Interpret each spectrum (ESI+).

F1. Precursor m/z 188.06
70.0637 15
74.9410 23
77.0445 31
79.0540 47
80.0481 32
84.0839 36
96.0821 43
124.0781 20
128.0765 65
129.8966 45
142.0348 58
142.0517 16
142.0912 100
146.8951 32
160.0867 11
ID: Likely inorganic or metal-containing ion. A better scan would help confirm this. Elutes at 112 s.

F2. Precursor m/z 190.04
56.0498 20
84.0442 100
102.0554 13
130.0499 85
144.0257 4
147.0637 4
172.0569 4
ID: Likely inorganic or metal-containing ion. A better scan would help confirm this. Elutes at 112 s.

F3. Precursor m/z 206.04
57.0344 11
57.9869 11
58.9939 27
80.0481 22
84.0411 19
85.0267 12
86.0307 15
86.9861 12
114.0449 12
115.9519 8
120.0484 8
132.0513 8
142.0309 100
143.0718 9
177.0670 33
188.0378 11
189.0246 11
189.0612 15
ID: Likely inorganic or metal-containing ion. A better scan would help confirm this. Elutes at 112 s.

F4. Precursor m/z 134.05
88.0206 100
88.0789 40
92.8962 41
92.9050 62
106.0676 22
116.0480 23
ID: Likely inorganic or metal-containing ion. A better scan would help confirm this. The spectrum may be mixed. Elutes at 112 s.

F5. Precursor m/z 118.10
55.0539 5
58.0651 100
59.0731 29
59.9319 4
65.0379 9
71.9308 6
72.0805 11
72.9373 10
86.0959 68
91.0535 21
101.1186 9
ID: No confident formula. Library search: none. Elutes at 112 s.

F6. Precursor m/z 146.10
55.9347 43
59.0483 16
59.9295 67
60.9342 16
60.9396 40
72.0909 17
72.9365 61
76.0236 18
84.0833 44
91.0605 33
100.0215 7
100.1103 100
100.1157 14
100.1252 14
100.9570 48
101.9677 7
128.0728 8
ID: Likely inorganic or metal-containing ion. A better scan would help confirm this. Elutes at 113 s.

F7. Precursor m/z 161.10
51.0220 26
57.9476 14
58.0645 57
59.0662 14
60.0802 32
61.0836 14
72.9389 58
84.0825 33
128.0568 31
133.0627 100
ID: Likely inorganic or metal-containing ion. A better scan would help confirm this. Elutes at 113 s.

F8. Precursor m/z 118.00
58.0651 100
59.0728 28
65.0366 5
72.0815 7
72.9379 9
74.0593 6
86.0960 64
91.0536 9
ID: Likely inorganic or metal-containing ion. A better scan would help confirm this. Elutes at 113 s.

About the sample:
Organism or sample type: Mus musculus
Instrument: ABI Sciex 5600 TripleTOF
Run details: material: serum; genotype: Ahr knockout (Ahr-/-); treatment: none (chow diet); chromatography: Reversed phase; ACQUITY UPLC BEH C18 (100 x 2.1mm,1.7um)
Dataset: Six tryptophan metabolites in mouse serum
